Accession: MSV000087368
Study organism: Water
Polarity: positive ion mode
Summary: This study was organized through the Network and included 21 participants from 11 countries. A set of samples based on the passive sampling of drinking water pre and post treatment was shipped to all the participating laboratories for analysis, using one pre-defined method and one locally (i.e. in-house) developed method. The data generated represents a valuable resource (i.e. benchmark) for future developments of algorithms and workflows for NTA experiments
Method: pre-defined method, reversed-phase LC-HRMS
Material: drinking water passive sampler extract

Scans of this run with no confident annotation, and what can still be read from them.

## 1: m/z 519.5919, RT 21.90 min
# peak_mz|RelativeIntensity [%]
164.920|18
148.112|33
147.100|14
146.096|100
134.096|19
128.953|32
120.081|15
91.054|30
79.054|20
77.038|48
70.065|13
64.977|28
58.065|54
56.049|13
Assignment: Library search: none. No confident formula. Low-mass fragments fit 148.112 C10H14N+, 146.096 C10H12N+, 120.081 C8H10N+, 91.054 C7H7+, 77.038 C6H5+, 70.065 C4H8N+, 58.065 C3H8N+. Commonly read as 91.054 (benzyl or tropylium), though other structures fit.

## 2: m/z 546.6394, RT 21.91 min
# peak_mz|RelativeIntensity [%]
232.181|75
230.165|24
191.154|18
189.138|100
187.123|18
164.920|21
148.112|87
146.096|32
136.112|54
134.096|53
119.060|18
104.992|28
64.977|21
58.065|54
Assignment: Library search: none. No confident formula. Low-mass fragments fit 148.112 C10H14N+, 136.112 C9H14N+, 58.065 C3H8N+.

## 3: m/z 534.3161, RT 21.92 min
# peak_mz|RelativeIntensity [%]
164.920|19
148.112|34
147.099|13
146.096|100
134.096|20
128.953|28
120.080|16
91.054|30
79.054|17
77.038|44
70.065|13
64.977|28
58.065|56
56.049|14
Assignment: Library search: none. No confident formula. Low-mass fragments fit 148.112 C10H14N+, 146.096 C10H12N+, 120.080 C8H10N+, 91.054 C7H7+, 58.065 C3H8N+. Commonly read as 120.080 (phenylalanine immonium), 91.054 (benzyl or tropylium), though other structures fit.

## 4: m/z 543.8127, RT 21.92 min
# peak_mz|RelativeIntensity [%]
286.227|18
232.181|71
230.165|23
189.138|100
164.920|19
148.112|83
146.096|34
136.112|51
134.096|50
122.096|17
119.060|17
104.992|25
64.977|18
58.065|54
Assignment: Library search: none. No confident formula. Low-mass fragments fit 148.112 C10H14N+, 136.112 C9H14N+, 58.065 C3H8N+.

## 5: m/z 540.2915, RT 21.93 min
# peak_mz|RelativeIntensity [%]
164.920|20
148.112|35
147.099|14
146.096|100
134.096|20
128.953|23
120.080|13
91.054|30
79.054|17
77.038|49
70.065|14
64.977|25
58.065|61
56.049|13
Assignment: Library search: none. No confident formula. Low-mass fragments fit 148.112 C10H14N+, 146.096 C10H12N+, 120.080 C8H10N+, 91.054 C7H7+, 77.038 C6H5+, 70.065 C4H8N+, 58.065 C3H8N+. Commonly read as 91.054 (benzyl or tropylium), though other structures fit.

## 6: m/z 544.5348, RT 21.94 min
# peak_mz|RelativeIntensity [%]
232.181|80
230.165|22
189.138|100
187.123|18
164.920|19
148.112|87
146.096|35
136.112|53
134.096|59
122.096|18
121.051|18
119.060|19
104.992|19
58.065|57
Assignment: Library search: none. No confident formula. Low-mass fragments fit 148.112 C10H14N+, 136.112 C9H14N+, 122.096 C8H12N+, 58.065 C3H8N+.

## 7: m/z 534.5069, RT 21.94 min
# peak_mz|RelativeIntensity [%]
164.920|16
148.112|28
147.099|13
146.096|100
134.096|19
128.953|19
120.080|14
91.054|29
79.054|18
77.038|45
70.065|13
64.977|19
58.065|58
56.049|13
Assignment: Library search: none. No confident formula. Low-mass fragments fit 146.096 C10H12N+, 120.080 C8H10N+, 91.054 C7H7+, 79.054 C6H7+, 77.038 C6H5+, 70.065 C4H8N+, 58.065 C3H8N+. Commonly read as 91.054 (benzyl or tropylium), though other structures fit.

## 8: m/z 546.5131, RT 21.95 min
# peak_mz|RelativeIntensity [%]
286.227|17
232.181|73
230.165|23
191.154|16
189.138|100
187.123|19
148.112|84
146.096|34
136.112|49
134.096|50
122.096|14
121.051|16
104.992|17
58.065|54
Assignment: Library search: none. No confident formula. Low-mass fragments fit 148.112 C10H14N+, 136.112 C9H14N+, 122.096 C8H12N+, 58.065 C3H8N+.

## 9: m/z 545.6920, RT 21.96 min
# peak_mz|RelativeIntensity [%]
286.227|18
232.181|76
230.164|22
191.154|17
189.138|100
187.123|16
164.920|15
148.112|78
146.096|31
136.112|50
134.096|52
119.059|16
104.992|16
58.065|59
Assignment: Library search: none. No confident formula. Low-mass fragments fit 148.112 C10H14N+, 136.112 C9H14N+, 58.065 C3H8N+.

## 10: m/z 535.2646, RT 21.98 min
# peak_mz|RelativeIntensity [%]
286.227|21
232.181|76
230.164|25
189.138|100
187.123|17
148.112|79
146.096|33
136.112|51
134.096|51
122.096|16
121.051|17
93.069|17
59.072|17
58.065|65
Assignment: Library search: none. No confident formula. Low-mass fragments fit 148.112 C10H14N+, 136.112 C9H14N+, 122.096 C8H12N+, 58.065 C3H8N+.

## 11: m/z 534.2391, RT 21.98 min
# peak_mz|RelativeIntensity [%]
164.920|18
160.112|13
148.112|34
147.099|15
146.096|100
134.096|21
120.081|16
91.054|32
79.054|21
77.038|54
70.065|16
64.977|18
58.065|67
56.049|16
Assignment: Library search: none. No confident formula. Low-mass fragments fit 148.112 C10H14N+, 146.096 C10H12N+, 120.081 C8H10N+, 91.054 C7H7+, 77.038 C6H5+, 70.065 C4H8N+, 58.065 C3H8N+. Commonly read as 120.081 (phenylalanine immonium), 91.054 (benzyl or tropylium), 70.065 (proline immonium), though other structures fit.

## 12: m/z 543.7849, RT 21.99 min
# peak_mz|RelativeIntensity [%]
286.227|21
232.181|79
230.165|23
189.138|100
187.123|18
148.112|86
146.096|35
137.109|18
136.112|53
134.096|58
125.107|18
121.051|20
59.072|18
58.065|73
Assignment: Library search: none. No confident formula. Low-mass fragments fit 148.112 C10H14N+, 146.096 C10H12N+, 136.112 C9H14N+, 125.107 C7H13N2+, 58.065 C3H8N+.

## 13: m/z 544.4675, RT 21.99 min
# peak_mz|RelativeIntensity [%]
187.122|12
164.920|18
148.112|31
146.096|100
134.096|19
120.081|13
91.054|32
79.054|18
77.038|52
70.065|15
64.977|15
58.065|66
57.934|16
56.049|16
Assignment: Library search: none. Candidate ion formulas, none certain: C30H62N3O5+, score 0.13. Low-mass fragments fit 148.112 C10H14N+, 146.096 C10H12N+, 120.081 C8H10N+, 91.054 C7H7+, 77.038 C6H5+, 70.065 C4H8N+, 58.065 C3H8N+. Commonly read as 91.054 (benzyl or tropylium), though other structures fit.

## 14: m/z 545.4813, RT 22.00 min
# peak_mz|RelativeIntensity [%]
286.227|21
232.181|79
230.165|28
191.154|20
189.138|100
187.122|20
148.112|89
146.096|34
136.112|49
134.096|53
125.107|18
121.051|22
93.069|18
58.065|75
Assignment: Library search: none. No confident formula. Low-mass fragments fit 148.112 C10H14N+, 136.112 C9H14N+, 125.107 C7H13N2+, 58.065 C3H8N+.

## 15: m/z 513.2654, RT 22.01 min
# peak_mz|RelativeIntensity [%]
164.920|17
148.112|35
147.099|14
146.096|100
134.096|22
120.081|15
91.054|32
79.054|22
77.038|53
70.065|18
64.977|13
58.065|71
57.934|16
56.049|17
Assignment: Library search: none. No confident formula. Low-mass fragments fit 148.112 C10H14N+, 146.096 C10H12N+, 120.081 C8H10N+, 91.054 C7H7+, 77.038 C6H5+, 70.065 C4H8N+, 58.065 C3H8N+. Commonly read as 120.081 (phenylalanine immonium), 91.054 (benzyl or tropylium), 70.065 (proline immonium), though other structures fit.

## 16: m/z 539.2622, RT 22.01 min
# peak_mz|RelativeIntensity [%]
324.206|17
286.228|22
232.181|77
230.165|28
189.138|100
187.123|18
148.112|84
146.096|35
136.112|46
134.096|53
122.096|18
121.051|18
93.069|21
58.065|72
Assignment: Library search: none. No confident formula. Low-mass fragments fit 148.112 C10H14N+, 136.112 C9H14N+, 122.096 C8H12N+, 58.065 C3H8N+.

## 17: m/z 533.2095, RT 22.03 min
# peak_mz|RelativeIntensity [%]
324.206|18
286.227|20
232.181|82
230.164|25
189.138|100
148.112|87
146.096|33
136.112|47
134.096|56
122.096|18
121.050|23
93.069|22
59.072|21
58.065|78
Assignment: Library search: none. No confident formula. Low-mass fragments fit 148.112 C10H14N+, 136.112 C9H14N+, 58.065 C3H8N+.

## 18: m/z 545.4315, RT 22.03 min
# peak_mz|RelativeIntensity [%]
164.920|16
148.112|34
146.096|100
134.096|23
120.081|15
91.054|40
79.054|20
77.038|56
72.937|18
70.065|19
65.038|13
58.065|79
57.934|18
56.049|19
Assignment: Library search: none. No confident formula. Low-mass fragments fit 148.112 C10H14N+, 146.096 C10H12N+, 120.081 C8H10N+, 91.054 C7H7+, 70.065 C4H8N+, 65.038 C5H5+, 58.065 C3H8N+. Commonly read as 91.054 (benzyl or tropylium), 70.065 (proline immonium), though other structures fit.

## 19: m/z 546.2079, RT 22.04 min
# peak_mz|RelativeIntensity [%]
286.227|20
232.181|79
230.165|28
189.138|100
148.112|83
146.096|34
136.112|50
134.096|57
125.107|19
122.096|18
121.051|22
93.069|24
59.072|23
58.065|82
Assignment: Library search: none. No confident formula. Low-mass fragments fit 148.112 C10H14N+, 136.112 C9H14N+, 122.096 C8H12N+, 58.065 C3H8N+.

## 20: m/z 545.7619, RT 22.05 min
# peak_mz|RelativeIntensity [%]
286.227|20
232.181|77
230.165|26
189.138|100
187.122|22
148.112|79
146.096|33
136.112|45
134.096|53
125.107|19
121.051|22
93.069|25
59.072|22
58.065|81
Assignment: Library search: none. No confident formula. Low-mass fragments fit 148.112 C10H14N+, 136.112 C9H14N+, 125.107 C7H13N2+, 58.065 C3H8N+.

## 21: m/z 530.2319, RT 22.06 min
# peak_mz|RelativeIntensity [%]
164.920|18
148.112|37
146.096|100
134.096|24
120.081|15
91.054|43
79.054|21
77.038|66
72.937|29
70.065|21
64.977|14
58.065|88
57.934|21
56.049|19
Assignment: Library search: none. No confident formula. Low-mass fragments fit 148.112 C10H14N+, 146.096 C10H12N+, 120.081 C8H10N+, 91.054 C7H7+, 77.038 C6H5+, 70.065 C4H8N+, 58.065 C3H8N+. Commonly read as 120.081 (phenylalanine immonium), 91.054 (benzyl or tropylium), 70.065 (proline immonium), though other structures fit.

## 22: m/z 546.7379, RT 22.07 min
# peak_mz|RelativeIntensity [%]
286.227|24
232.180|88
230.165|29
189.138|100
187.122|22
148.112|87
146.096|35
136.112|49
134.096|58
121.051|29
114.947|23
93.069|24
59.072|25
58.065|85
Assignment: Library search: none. No confident formula. Low-mass fragments fit 148.112 C10H14N+, 136.112 C9H14N+, 58.065 C3H8N+.

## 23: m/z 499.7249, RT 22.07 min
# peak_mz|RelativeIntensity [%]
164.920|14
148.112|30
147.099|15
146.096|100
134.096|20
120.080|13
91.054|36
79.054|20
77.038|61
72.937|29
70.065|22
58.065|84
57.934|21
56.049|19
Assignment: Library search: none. No confident formula. Low-mass fragments fit 148.112 C10H14N+, 120.080 C8H10N+, 91.054 C7H7+, 70.065 C4H8N+. Commonly read as 91.054 (benzyl or tropylium), 70.065 (proline immonium), though other structures fit.

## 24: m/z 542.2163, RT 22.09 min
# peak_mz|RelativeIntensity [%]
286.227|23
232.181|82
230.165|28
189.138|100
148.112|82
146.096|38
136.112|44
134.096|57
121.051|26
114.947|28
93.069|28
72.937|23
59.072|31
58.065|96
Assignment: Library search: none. No confident formula. Low-mass fragments fit 148.112 C10H14N+, 136.112 C9H14N+, 93.069 C7H9+, 58.065 C3H8N+.

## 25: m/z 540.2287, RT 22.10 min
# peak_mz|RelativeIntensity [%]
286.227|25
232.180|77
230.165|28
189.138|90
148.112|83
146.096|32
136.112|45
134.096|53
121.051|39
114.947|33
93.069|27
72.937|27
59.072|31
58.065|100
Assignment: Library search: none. No confident formula. Low-mass fragments fit 148.112 C10H14N+, 136.112 C9H14N+, 58.065 C3H8N+.

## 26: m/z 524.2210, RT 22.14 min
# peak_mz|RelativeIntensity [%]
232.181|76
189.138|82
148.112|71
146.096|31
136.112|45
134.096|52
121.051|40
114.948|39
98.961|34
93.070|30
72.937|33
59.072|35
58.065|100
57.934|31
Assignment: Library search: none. No confident formula. Low-mass fragments fit 148.112 C10H14N+, 136.112 C9H14N+, 134.096 C9H12N+, 93.070 C7H9+, 58.065 C3H8N+.

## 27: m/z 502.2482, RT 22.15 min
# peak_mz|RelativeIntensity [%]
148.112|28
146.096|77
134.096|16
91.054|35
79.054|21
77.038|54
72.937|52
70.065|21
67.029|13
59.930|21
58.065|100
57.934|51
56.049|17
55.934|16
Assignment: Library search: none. Candidate ion formulas, none certain: C33H32N3O2+, score 0.24. Low-mass fragments fit 148.112 C10H14N+, 146.096 C10H12N+, 91.054 C7H7+, 77.038 C6H5+, 70.065 C4H8N+, 58.065 C3H8N+. Commonly read as 91.054 (benzyl or tropylium), 70.065 (proline immonium), though other structures fit.

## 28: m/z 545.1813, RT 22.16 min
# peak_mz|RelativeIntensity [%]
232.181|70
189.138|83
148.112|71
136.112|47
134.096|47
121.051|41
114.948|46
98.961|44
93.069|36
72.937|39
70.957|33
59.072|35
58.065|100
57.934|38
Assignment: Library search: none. No confident formula. Low-mass fragments fit 148.112 C10H14N+, 136.112 C9H14N+, 58.065 C3H8N+.

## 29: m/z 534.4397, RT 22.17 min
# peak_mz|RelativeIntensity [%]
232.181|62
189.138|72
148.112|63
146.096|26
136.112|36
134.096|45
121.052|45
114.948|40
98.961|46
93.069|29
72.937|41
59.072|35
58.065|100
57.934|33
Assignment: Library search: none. No confident formula. Low-mass fragments fit 148.112 C10H14N+, 136.112 C9H14N+, 58.065 C3H8N+.
